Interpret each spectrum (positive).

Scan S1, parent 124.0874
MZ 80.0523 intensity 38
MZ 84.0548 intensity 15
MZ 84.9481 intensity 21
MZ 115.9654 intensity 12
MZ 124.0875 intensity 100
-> Best ion formula, uncertain: C6H10N3+. A better scan would help confirm this. RT 5.4 min.

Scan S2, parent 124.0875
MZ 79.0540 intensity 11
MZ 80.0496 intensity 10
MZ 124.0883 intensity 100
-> Best ion formula, uncertain: C6H10N3+. A better scan would help confirm this. RT 5.6 min.

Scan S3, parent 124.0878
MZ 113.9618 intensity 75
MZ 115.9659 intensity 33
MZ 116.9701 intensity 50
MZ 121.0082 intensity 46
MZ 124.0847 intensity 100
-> Best ion formula, uncertain: C6H10N3+. A better scan would help confirm this. RT 5.6 min.

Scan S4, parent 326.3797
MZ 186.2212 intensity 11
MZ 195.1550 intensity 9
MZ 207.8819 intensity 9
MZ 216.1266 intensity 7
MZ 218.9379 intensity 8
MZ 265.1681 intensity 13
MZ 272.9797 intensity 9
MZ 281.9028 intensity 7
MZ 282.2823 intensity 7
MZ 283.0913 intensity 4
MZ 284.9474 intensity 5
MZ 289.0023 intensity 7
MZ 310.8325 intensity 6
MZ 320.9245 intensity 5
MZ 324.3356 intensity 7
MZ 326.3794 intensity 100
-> Best ion formula, uncertain: C22H48N+. A better scan would help confirm this. RT 5.8 min.

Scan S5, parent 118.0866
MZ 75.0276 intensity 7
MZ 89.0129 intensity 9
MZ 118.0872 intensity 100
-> Composition C5H12NO2+; not identified further. A better scan would help confirm this. RT 5.9 min.

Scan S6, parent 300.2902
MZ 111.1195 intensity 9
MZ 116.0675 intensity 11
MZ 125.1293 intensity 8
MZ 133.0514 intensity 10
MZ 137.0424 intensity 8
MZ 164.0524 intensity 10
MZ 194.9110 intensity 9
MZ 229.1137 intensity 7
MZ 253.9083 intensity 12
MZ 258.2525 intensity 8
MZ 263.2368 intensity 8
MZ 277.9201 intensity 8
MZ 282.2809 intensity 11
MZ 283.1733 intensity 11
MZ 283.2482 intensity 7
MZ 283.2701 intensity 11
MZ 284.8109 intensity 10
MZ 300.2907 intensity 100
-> Best ion formula, uncertain: C18H38NO2+. RT 5.9 min.

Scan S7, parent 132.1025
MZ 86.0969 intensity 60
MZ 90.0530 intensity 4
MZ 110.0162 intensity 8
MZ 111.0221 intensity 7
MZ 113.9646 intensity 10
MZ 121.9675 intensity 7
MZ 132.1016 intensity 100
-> [M+H]+ of C6H13NO2; a weak lead is Leucine, CC(C)CC(N)C(=O)O or something close to it. Class: Carboxylic acids and derivatives. A better scan would help confirm this. (p = 0.51). RT 6.1 min.
Possible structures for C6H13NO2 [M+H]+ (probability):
- Leucine, CC(C)CC(N)C(=O)O 0.51
- Isoleucine, CCC(C)C(N)C(=O)O 0.06
- not listed 0.43
Peak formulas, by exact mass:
- m/z 86.0969 C5H12N+ (CH2O2 lost)
- m/z 132.1016 C6H14NO2+ precursor

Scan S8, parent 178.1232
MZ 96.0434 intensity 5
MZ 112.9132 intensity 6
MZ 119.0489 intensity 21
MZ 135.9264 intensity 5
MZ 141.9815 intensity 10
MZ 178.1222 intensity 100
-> Best ion formula, uncertain: C11H16NO+. (p = 0.54). RT 6.1 min.
Peak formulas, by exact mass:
- m/z 96.0434 C5H6NO+ (C6H10 lost)
- m/z 119.0489 C8H7O+ (C3H9N lost)
- m/z 178.1222 C11H16NO+ precursor

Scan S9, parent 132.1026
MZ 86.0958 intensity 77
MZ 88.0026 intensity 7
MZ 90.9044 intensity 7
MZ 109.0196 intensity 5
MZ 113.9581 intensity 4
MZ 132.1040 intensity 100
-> Mass differences fit CH2O2 to 86.0958. Fragments with one fitting formula: 86.0958 C5H12N+. Often a marker: 86.0958 (leucine or isoleucine immonium); isomers are possible. Formula candidates: C6H14NO2+, score 0.17. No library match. RT 6.1 min.

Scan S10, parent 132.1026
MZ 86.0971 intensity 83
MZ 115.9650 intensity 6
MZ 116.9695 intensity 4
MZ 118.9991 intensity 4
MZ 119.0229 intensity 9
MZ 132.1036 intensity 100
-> Mass differences fit CH2O2 to 86.0971. Fragments with one fitting formula: 86.0971 C5H12N+. Often a marker: 86.0971 (leucine or isoleucine immonium); isomers are possible. Formula candidates: C6H14NO2+, score 0.21. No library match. RT 6.6 min.

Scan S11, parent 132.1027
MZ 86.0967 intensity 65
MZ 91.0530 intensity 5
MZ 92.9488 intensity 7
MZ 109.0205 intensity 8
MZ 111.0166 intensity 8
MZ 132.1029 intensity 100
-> Mass differences fit CH2O2 to 86.0967. Fragments with one fitting formula: 86.0967 C5H12N+. Often a marker: 86.0967 (leucine or isoleucine immonium); isomers are possible. Formula candidates: C6H14NO2+, score 0.13. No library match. RT 6.7 min.

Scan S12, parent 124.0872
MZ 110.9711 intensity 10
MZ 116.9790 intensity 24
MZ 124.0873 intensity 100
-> Best ion formula, uncertain: C6H10N3+. A better scan would help confirm this. RT 6.7 min.

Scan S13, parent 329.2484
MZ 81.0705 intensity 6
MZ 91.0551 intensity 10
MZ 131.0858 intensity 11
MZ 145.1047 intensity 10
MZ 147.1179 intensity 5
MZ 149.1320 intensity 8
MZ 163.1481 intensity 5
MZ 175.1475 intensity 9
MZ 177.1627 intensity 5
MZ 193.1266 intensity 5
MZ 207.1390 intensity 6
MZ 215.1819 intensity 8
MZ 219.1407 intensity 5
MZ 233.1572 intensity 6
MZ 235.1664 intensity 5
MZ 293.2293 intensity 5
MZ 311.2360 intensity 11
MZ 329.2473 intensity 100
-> Composition C22H33O2+; not identified further. RT 6.9 min.

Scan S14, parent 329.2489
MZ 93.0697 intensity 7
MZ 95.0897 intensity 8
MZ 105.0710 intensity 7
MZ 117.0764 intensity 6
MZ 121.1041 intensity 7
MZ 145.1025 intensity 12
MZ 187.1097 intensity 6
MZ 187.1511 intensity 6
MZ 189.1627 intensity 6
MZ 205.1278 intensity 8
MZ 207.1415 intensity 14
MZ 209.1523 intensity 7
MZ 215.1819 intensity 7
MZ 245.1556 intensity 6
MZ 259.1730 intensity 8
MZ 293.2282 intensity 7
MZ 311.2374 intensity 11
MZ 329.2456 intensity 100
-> Composition C22H33O2+; not identified further. A better scan would help confirm this. RT 6.9 min.

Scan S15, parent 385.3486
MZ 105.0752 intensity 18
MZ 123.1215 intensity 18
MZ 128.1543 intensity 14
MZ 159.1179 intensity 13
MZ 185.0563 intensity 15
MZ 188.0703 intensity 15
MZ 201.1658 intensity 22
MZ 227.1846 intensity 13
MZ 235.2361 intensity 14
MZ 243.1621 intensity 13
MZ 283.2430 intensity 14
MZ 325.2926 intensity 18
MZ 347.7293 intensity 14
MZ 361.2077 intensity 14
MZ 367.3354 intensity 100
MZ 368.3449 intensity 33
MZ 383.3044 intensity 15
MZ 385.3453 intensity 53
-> Best ion formula, uncertain: C27H45O+. A better scan would help confirm this. RT 7.0 min.

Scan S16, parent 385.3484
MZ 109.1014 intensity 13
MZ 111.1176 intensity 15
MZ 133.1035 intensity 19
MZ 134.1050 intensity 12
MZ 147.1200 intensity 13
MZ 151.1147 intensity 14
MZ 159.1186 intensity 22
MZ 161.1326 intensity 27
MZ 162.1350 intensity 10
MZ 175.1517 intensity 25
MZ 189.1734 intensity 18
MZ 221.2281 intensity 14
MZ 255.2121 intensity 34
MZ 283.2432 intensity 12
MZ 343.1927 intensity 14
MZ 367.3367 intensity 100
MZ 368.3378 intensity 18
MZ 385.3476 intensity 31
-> Best ion formula, uncertain: C27H45O+. RT 7.0 min.

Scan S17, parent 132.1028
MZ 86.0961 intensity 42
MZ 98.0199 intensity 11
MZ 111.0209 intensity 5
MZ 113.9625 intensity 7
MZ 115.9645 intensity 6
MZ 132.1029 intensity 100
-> C6H14NO2+; most likely C6H13NO2 as [M+H]+. No structure assigned. A better scan would help confirm this. (p = 0.88). RT 7.2 min.
Possible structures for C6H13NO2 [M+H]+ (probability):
- Leucine, CC(C)CC(N)C(=O)O 0.14
- Isoleucine, CCC(C)C(N)C(=O)O 0.04
- not listed 0.82
Peak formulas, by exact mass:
- m/z 86.0961 C5H12N+ (CH2O2 lost)
- m/z 132.1029 C6H14NO2+ precursor

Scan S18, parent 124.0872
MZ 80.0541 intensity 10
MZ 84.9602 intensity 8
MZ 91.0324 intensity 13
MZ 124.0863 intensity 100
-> Best ion formula, uncertain: C6H10N3+. RT 7.2 min.

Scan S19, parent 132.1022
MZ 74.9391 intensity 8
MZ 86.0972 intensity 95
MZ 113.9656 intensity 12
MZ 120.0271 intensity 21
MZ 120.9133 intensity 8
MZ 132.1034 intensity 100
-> Mass differences fit CH2O2 to 86.0972. Fragments with one fitting formula: 86.0972 C5H12N+. Often a marker: 86.0972 (leucine or isoleucine immonium); isomers are possible. Formula candidates: C6H14NO2+, score 0.25. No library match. RT 7.7 min.

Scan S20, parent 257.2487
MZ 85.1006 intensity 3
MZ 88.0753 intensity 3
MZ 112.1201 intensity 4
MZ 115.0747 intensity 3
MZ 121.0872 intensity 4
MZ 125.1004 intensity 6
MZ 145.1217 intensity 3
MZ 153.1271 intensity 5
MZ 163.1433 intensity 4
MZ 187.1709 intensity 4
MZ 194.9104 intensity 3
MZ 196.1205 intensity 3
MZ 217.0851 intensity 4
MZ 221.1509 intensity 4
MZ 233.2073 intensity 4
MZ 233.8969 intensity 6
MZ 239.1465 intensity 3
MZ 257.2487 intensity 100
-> Composition C16H33O2+; not identified further. A better scan would help confirm this. RT 7.7 min.

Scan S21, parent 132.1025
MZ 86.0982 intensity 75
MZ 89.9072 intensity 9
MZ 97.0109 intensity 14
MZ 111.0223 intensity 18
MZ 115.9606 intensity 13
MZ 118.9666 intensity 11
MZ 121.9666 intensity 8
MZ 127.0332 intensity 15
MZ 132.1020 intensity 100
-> Best ion formula, uncertain: C6H14NO2+. A better scan would help confirm this. RT 7.7 min.

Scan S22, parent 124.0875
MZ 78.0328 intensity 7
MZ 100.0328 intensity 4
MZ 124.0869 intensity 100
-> Best ion formula, uncertain: C6H10N3+. A better scan would help confirm this. (p = 0.66). RT 7.8 min.
Possible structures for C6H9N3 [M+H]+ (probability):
- benzene-1,3,5-triamine, Nc1cc(N)cc(N)c1 0.16
- benzene-1,2,4-triamine, Nc1ccc(N)c(N)c1 0.12
- N,N-diaminoaniline, NN(N)c1ccccc1 0.03
- not listed 0.69
Peak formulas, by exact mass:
- m/z 78.0328 C5H4N+ (CH6N2 lost)
- m/z 124.0869 C6H10N3+ precursor

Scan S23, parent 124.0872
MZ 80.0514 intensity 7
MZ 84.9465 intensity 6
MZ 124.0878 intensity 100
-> Best ion formula, uncertain: C6H10N3+. A better scan would help confirm this. RT 7.9 min.

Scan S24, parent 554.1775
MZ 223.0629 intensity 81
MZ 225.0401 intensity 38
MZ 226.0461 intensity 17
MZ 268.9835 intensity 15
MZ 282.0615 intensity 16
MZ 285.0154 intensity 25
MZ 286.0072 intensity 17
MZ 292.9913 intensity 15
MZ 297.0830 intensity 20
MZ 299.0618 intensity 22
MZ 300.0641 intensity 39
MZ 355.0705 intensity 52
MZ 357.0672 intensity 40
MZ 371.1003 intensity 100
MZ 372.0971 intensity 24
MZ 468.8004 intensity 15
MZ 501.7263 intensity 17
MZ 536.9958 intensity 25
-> Likely siloxane background ion. A better scan would help confirm this. (p = 0.93). RT 8.0 min.

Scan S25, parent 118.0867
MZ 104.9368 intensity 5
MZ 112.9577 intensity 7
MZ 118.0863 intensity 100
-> Best ion formula, uncertain: C5H12NO2+. A better scan would help confirm this. RT 8.1 min.

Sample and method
Organism or sample type: Mus musculus
Instrument: maXis
Run details: health: autism spectrum disorder model
Dataset: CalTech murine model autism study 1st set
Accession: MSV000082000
